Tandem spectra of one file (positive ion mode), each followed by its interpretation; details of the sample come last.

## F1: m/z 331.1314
- strong (>20%): 331.1319 [C15H24O6P+ (precursor)], 175.0163 [C6H8O4P+]
- weak (<20%): 231.0791 [C10H16O4P+], 275.0693 [C11H16O6P+ (C4H8 lost)], 227.0480 [C10H12O4P+], 101.0600 [C5H9O2+], 181.0267
What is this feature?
Ion formula probably C15H24O6P+. (p = 0.50). Observed at 4.5 min.
Structure candidates for C15H23O6P [M+H]+, most likely first: CCCCOP(=O)(OCC1(CO)COC1)Oc1ccccc1 (in silico) (15%); something else (85%)

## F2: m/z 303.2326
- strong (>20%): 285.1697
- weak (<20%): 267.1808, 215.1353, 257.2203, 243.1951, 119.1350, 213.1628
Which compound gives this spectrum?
The ion is C20H31O2+. A better scan would help confirm this. Much of the strong signal is not assigned to this ion. Observed at 5.8 min.

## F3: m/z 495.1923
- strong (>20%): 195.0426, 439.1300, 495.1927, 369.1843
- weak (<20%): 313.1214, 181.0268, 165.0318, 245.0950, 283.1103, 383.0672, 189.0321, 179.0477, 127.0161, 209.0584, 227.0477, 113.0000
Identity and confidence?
Losses from the precursor: C4H8 to 439.1300. Formula candidates: C21H37O9P2+, score 0.85. Top candidate: [M+H]+ of C21H36O9P2. Assuming C21H37O9P2+: peaks explained: 439.1300 C17H29O9P2+, 383.0672 C13H21O9P2+, 369.1843 C19H30O5P+, 313.1214 C15H22O5P+, 283.1103 C14H20O4P+, 245.0950 C11H18O4P+, 195.0426 C6H12O5P+, 189.0321 C7H10O4P+, 181.0268 C5H10O5P+, 165.0318 C5H10O4P+. Observed at 4.6 min.

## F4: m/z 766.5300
- strong (>20%): 133.0866 [C6H13O3+], 291.2333 [C19H31O2+], 247.2068 [C17H27O+], 177.1129 [C8H17O4+]
- weak (<20%): 165.0918 [C10H13O2+], 131.0709 [C6H11O3+], 273.2225 [C19H29O+], 147.0812 [C10H11O+], 121.0653 [C8H9O+], 175.0973 [C8H15O4+], 335.2594 [C21H35O3+], 209.1180 [C12H17O3+], 149.0967 [C10H13O+], 191.1075 [C12H15O2+], 289.2543 [C20H33O+], 317.2493 [C21H33O2+], 221.1396 [C10H21O5+], 193.1231 [C12H17O2+], 211.1339 [C12H19O3+], 235.1340, 766.5361 [C39H76NO13+ (precursor)], 163.1126
Which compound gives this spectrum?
[M+NH4]+ of C39H72O13; a weak lead is CCCCCCCCCc1ccc(OCCOCCOCCOCCOCCOCCOCCOCCOCCOCCOCCOCCO)cc1 or something close to it. Class: Phenol ethers. (p = 0.53). Observed at 6.2 min.
Structure candidates for C39H72O13 [M+NH4]+, most likely first: CCCCCCCCCc1ccc(OCCOCCOCCOCCOCCOCCOCCOCCOCCOCCOCCOCCO)cc1 (36%); CCC(C)CCC(CC)c1ccc(OCCOCCOCCOCCOCCOCCOCCOCCOCCOCCOCCOCCO)cc1 (4%); CCCCCCC(C)(C)c1ccc(OCCOCCOCCOCCOCCOCCOCCOCCOCCOCCOCCOCCO)cc1 (3%); something else (57%)

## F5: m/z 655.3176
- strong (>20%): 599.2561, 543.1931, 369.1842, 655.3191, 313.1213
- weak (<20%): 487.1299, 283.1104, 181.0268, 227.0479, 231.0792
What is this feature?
Losses from the precursor: C4H8 to 599.2561. Formula candidates: C40H44N2NaO5+, score 0.25. Observed at 5.7 min.

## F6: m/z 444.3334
- strong (>20%): 315.1816 [C16H27O6+ from *c1ccc(OCCOCCOCCOCCOCCO)cc1], 133.0865, 165.0917 [C10H13O2+], 121.0652 [C8H9O+], 277.2175, 209.1181 [C12H17O3+]
- weak (<20%): 233.1909 [C16H25O+ from *CCOc1ccc(C(C)(C)CC(C)(C)C)cc1], 427.3074 [C24H43O6+ (NH3 lost)], 177.1129, 227.1287 [C12H19O4+], 271.1552 [C14H23O5+], 147.0811 [C10H11O+], 321.2442
Best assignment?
Likely CC(C)(C)CC(C)(C)c1ccc(OCCOCCOCCOCCOCCO)cc1 (C24H42O6, [M+NH4]+). Class: Benzene and substituted derivatives. (p = 0.71). Observed at 6.0 min.
Structure candidates for C24H42O6 [M+NH4]+, most likely first: CC(C)(C)CC(C)(C)c1ccc(OCCOCCOCCOCCOCCO)cc1 (71%); CCCCCC(C)(C)c1ccc(OCCOCCOCCOCCOCCO)cc1 (4%); something else (25%)

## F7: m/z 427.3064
- strong (>20%): 121.0653 [C8H9O+], 165.0919 [C10H13O2+], 133.0866, 277.2176 [C18H29O2+], 233.1911 [C16H25O+], 315.1818 [C16H27O6+], 209.1182 [C12H17O3+]
- weak (<20%): 147.0812 [C10H11O+], 177.1130, 271.1555 [C14H23O5+], 227.1288 [C12H19O4+], 93.0700, 149.0969, 163.1125, 119.0498
What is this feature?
[M+H]+ of C24H42O6; best candidate, uncertain: CC(C)(C)CC(C)(C)c1ccc(OCCOCCOCCOCCOCCO)cc1. Class: Benzene and substituted derivatives. (p = 0.69). Observed at 6.1 min.
Structure candidates for C24H42O6 [M+H]+, most likely first: CC(C)(C)CC(C)(C)c1ccc(OCCOCCOCCOCCOCCO)cc1 (69%); CCCCCC(C)(C)c1ccc(OCCOCCOCCOCCOCCO)cc1 (4%); something else (27%)

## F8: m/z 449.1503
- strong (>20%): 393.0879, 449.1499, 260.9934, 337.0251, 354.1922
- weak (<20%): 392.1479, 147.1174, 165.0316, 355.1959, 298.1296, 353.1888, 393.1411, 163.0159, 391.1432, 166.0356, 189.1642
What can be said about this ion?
Losses from the precursor: C4H8 to 393.0879. Fragments with one fitting formula: 147.1174 C11H15+. Observed at 4.7 min.

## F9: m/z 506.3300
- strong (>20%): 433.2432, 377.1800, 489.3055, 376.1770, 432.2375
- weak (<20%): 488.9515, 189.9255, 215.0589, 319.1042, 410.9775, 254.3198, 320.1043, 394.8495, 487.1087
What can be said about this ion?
Formula candidates: C29H48NO4S+, score 0.10. Observed at 5.9 min.

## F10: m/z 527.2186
- strong (>20%): 227.0691 [C7H16O6P+], 401.2107 [C20H34O6P+], 127.0160 [C2H8O4P+], 245.0949 [C11H18O4P+], 241.0636 [C11H14O4P+], 189.0320 [C7H10O4P+]
- weak (<20%): 197.0583 [C6H14O5P+], 179.0476 [C6H12O4P+], 101.0599 [C5H9O2+], 301.1578, 527.2205 [C22H41O10P2+ (precursor)], 345.1476
Best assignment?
Ion C22H41O10P2+, likely [M+H]+ of C22H40O10P2; structure open. (p = 0.81). Observed at 4.5 min.
Structure candidates for C22H40O10P2 [M+H]+, most likely first: COP(=O)(OC)OCC(CO)(CO)COP(=O)(OC)Oc1ccc(C(C)(C)C)cc1C(C)(C)C (in silico) (14%); something else (86%)

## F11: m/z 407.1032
- strong (>20%): 407.1038 [C16H25O8P2+ (precursor)], 351.0407 [C12H17O8P2+ (C4H8 lost)]
- weak (<20%): 177.0320 [C6H10O4P+], 239.0478 [C11H12O4P+], 165.0318 [C5H10O4P+], 141.0705 [C11H9+], 227.0481, 283.1103, 275.0093, 195.0427
Best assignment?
Ion formula probably C16H25O8P2+. (p = 0.61). Observed at 4.4 min.
Structure candidates for C16H24O8P2 [M+H]+, most likely first: COP1(=O)OCC2(CO1)COP(=O)(Oc1ccc(C(C)(C)C)cc1)OC2 (in silico) (14%); something else (86%)

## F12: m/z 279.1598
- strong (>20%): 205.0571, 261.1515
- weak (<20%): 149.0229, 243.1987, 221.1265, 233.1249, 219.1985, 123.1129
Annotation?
Ion formula probably C16H23O4+. Much of the strong signal is not assigned to this ion. Observed at 6.1 min.

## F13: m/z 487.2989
- strong (>20%): 375.1738 [C21H28O4P+]
- weak (<20%): 319.1107 [C17H20O4P+], 431.2363 [C25H36O4P+ (C4H8 lost)]
Best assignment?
[M+H]+ of C29H43O4P; best candidate, uncertain: CC(C)(C)c1cc2c(c(C(C)(C)C)c1)OP(=O)(O)Oc1c(cc(C(C)(C)C)cc1C(C)(C)C)C2. Class: Organic phosphoric acids and derivatives. (p = 0.54). Observed at 5.1 min.
Structure candidates for C29H43O4P [M+H]+, most likely first: CC(C)(C)c1cc2c(c(C(C)(C)C)c1)OP(=O)(O)Oc1c(cc(C(C)(C)C)cc1C(C)(C)C)C2 (54%); CC(C)(C)c1ccc2c(C(C)(C)C)c1Cc1c(C(C)(C)C)ccc(c1C(C)(C)C)OP(=O)(O)O2 (4%); COP1(=O)Oc2c(cc(C(C)(C)C)cc2C(C)(C)C)-c2cc(C(C)(C)C)cc(C(C)(C)C)c2O1 (4%); CC(C)(C)c1cc2c(c(C(C)(C)C)c1)Cc1c(cc(C(C)(C)C)cc1C(C)(C)C)OP(=O)(O)O2 (4%); something else (34%)

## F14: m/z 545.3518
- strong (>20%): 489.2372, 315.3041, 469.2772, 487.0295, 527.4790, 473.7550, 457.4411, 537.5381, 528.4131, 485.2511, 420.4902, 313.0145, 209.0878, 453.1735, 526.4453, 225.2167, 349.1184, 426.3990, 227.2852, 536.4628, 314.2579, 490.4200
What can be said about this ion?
Ion formula probably C31H50N2O4P+. This ion alone may not settle the call. Observed at 6.0 min.

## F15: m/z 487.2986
- strong (>20%): 375.1737 [C21H28O4P+]
- weak (<20%): 319.1106 [C17H20O4P+], 431.2362 [C25H36O4P+ (C4H8 lost)]
Best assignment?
[M+H]+ of C29H43O4P; best candidate, uncertain: CC(C)(C)c1cc2c(c(C(C)(C)C)c1)OP(=O)(O)Oc1c(cc(C(C)(C)C)cc1C(C)(C)C)C2. Class: Organic phosphoric acids and derivatives. (p = 0.54). Observed at 5.5 min.
Structure candidates for C29H43O4P [M+H]+, most likely first: CC(C)(C)c1cc2c(c(C(C)(C)C)c1)OP(=O)(O)Oc1c(cc(C(C)(C)C)cc1C(C)(C)C)C2 (54%); CC(C)(C)c1ccc2c(C(C)(C)C)c1Cc1c(C(C)(C)C)ccc(c1C(C)(C)C)OP(=O)(O)O2 (4%); COP1(=O)Oc2c(cc(C(C)(C)C)cc2C(C)(C)C)-c2cc(C(C)(C)C)cc(C(C)(C)C)c2O1 (4%); CC(C)(C)c1cc2c(c(C(C)(C)C)c1)Cc1c(cc(C(C)(C)C)cc1C(C)(C)C)OP(=O)(O)O2 (4%); something else (34%)

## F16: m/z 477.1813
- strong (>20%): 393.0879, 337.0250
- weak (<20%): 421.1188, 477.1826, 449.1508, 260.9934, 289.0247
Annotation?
Losses from the precursor: C2H4 to 449.1508, C4H8 to 421.1188. Formula candidates: C22H29N4O6S+, score 0.24. Observed at 4.7 min.

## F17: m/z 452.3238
- strong (>20%): 163.1335 [C8H19O3+ from *OCCOCCOCCCC], 145.1229 [C8H17O2+ from *CCOCCOCCCC], 155.0709 [C8H11O3+], 317.1970, 217.1080 [C10H17O5+], 255.1602, 157.0865 [C8H13O3+]
- weak (<20%): 173.0815 [C8H13O4+], 261.1343, 107.0706 [C4H11O3+], 111.0443 [C6H7O2+], 273.1708, 332.1353, 396.1070, 101.0963, 388.1978, 434.1586, 201.1132
What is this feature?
Likely Bis[2-(2-butoxyethoxy)ethyl] hexandioate, CCCCOCCOCCOC(=O)CCCCC(=O)OCCOCCOCCCC (C22H42O8, [M+NH4]+). (p = 0.72). Observed at 4.8 min.
Structure candidates for C22H42O8 [M+NH4]+, most likely first: Bis[2-(2-butoxyethoxy)ethyl] hexandioate, CCCCOCCOCCOC(=O)CCCCC(=O)OCCOCCOCCCC (72%); bis[2-[2-(2-methylpropoxy)ethoxy]ethyl] hexanedioate, CC(C)COCCOCCOC(=O)CCCCC(=O)OCCOCCOCC(C)C (7%); bis[2-(2-butoxyethoxy)ethyl] 3-methylpentanedioate, CCCCOCCOCCOC(=O)CC(C)CC(=O)OCCOCCOCCCC (3%); something else (18%)

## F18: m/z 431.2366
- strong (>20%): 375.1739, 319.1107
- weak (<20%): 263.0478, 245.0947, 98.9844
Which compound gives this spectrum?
Losses from the precursor: C4H8 to 375.1739. Formula candidates: C25H36O4P+, score 0.15. Observed at 5.4 min.

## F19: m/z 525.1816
- strong (>20%): 469.1191 [C21H27O8P2+ (C4H8 lost)], 337.0252 [C11H15O8P2+], 525.1837 [C25H35O8P2+ (precursor)], 413.0566 [C17H19O8P2+]
- weak (<20%): 147.1175 [C11H15+], 239.0479 [C11H12O4P+]
Identity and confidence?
Ion formula probably C25H35O8P2+. (p = 0.67). Observed at 5.2 min.
Structure candidates for C25H34O8P2 [M+H]+, most likely first: CC(C)(C)c1ccc(OP2(=O)OCC3(COP(=O)(Oc4ccccc4)OC3)CO2)c(C(C)(C)C)c1 (in silico) (13%); something else (87%)

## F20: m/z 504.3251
- strong (>20%): 375.1735 [C21H28O4P+], 431.2359 [C25H36O4P+ (C4H11N lost)]
- weak (<20%): 487.2995 [C29H44O4P+ (NH3 lost)], 217.0994 [C10H18O3P+], 319.1111 [C17H20O4P+], 448.1757, 121.0293, 104.1075, 447.1732, 218.1041
Annotation?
Ion formula probably C29H47NO4P+. (p = 0.59). Observed at 5.0 min.
Structure candidates for C29H43O4P [M+NH4]+, most likely first: CC(C)(C)c1cc2c(c(C(C)(C)C)c1)OP(=O)(O)Oc1c(cc(C(C)(C)C)cc1C(C)(C)C)C2 (47%); something else (53%)

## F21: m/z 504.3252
- strong (>20%): 375.1739 [C21H28O4P+], 431.2365 [C25H36O4P+ (C4H11N lost)]
- weak (<20%): 487.2996 [C29H44O4P+ (NH3 lost)], 275.0244, 331.0868, 319.1122, 449.0371
Best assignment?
Ion formula probably C29H47NO4P+. (p = 0.59). Observed at 6.1 min.
Structure candidates for C29H43O4P [M+NH4]+, most likely first: CC(C)(C)c1cc2c(c(C(C)(C)C)c1)OP(=O)(O)Oc1c(cc(C(C)(C)C)cc1C(C)(C)C)C2 (47%); something else (53%)

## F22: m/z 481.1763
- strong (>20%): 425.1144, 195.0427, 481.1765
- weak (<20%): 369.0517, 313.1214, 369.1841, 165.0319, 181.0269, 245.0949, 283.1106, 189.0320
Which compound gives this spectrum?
Losses from the precursor: C4H8 to 425.1144. Formula candidates: C20H35O9P2+, score 0.42; C25H31NaO6P+, score 0.19. Observed at 5.4 min.

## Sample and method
Organism: Homo sapiens
Mass spectrometer: LTQ Velos ETD
Method: lipidomics LC-MS/MS positive mode
Material: cerebrospinal fluid
Clinical group: reference population (no known metabolic disease)
Study: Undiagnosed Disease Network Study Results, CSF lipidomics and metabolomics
